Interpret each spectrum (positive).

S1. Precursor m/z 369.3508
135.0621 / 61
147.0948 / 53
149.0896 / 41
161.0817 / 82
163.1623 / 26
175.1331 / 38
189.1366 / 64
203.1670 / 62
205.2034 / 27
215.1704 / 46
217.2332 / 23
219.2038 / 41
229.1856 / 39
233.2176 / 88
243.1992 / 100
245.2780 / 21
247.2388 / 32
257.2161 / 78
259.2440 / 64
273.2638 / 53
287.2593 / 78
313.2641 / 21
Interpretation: The ion is C27H45+. This scan alone may not settle the call. Much of the strong signal is not assigned to this ion. It comes off at 25.1 min.

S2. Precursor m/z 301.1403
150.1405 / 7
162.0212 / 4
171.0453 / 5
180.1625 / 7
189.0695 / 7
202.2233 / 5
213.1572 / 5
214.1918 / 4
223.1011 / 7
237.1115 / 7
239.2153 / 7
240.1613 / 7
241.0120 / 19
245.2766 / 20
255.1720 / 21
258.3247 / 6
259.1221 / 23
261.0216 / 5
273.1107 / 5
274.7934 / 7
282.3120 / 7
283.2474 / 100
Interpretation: Tentative composition C16H22NaO4+. This scan alone may not settle the call. Much of the strong signal is not assigned to this ion. It comes off at 25.0 min.

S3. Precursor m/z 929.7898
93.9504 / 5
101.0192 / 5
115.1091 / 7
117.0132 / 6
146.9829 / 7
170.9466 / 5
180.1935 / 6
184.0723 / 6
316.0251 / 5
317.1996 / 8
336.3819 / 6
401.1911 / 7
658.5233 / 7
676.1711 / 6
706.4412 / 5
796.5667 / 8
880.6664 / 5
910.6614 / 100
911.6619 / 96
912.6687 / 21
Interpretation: Tentative composition C57H105N2O7+. Another ion of the same compound would help confirm this. It comes off at 25.4 min.

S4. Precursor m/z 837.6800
146.9818 / 11 <C2H5NaO4P+>
614.6238 / 3
632.6340 / 3
654.6160 / 100
778.6082 / 35 <C44H86NNaO6P+>
837.6852 / 4 <precursor>
Interpretation: Likely the lipid SM 42:1;O2 (C47H95N2O6P, [M+Na]+). It comes off at 24.6 min.

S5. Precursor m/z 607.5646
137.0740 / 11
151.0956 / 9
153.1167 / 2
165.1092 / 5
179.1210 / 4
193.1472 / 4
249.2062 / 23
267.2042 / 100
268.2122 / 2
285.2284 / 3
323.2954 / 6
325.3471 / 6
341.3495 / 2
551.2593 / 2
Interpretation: The ion is C39H75O4+. This scan alone may not settle the call. It comes off at 25.0 min.

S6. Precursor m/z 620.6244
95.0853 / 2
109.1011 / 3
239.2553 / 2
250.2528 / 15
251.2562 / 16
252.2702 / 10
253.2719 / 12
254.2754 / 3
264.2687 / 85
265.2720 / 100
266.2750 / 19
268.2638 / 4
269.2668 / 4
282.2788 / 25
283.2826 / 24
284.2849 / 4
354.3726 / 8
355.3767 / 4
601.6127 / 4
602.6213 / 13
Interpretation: Tentative composition C41H80NO2+. The selected precursor is its M+2 isotope peak. It comes off at 25.0 min.

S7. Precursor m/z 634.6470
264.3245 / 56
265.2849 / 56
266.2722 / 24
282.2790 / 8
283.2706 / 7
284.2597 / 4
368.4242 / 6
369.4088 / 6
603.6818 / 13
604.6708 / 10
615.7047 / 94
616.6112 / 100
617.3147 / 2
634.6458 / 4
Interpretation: Tentative composition C42H84NO2+. This scan alone may not settle the call. Much of the strong signal is not assigned to this ion. It comes off at 25.3 min.

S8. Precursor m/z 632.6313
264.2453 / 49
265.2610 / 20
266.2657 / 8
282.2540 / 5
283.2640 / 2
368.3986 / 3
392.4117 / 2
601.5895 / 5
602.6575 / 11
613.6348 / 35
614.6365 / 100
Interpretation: The ion is C42H82NO2+. This scan alone may not settle the call. Much of the strong signal is not assigned to this ion. It comes off at 24.5 min.

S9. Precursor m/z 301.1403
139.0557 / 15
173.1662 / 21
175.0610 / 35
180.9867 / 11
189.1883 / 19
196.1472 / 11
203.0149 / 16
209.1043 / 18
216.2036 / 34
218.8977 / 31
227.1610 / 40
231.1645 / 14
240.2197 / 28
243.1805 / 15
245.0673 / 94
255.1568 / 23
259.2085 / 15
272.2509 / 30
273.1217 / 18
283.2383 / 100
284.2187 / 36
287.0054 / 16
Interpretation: Tentative composition C16H22NaO4+. This scan alone may not settle the call. Much of the strong signal is not assigned to this ion. It comes off at 25.4 min.

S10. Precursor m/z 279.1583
149.0233 / 100 <C8H5O3+>
262.1805 / 3
Interpretation: Likely formula C16H22O4 ([M+H]+, ion C16H23O4+). Likely class: Benzene and substituted derivatives. It comes off at 24.7 min.
Ranked candidates for C16H22O4 [M+H]+: Dibutyl phthalate, CCCCOC(=O)c1ccccc1C(=O)OCCCC, p=27% | Diisobutyl phthalate, CC(C)COC(=O)c1ccccc1C(=O)OCC(C)C, p=7% | Octyl hydrogen phthalate, CCCCCCCCOC(=O)c1ccccc1C(=O)O, p=7% | something else, p=59%

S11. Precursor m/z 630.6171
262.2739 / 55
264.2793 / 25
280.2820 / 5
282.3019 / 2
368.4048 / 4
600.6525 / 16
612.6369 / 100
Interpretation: Likely inorganic or metal-containing ion. It comes off at 24.6 min.

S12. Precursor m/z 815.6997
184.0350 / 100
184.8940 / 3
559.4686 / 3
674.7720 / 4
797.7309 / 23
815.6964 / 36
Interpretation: Tentative composition C47H96N2O6P+. This scan alone may not settle the call. It comes off at 25.1 min.

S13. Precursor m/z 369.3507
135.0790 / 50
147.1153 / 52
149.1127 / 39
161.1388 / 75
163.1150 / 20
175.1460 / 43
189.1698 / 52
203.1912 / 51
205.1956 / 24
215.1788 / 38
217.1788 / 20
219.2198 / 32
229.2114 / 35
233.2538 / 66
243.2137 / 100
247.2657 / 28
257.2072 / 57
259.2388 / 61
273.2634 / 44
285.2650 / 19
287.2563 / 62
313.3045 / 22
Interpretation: Tentative composition C27H45+. This scan alone may not settle the call. Much of the strong signal is not assigned to this ion. It comes off at 25.2 min.

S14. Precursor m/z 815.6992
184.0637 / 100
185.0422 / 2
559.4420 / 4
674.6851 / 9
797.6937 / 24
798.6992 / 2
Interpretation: Tentative composition C47H96N2O6P+. It comes off at 25.3 min.

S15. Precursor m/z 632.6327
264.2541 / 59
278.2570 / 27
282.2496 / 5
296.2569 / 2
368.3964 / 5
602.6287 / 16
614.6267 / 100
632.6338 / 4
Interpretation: The ion is C42H82NO2+. This scan alone may not settle the call. It comes off at 25.2 min.

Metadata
Instrument: LTQ Velos ETD
Sample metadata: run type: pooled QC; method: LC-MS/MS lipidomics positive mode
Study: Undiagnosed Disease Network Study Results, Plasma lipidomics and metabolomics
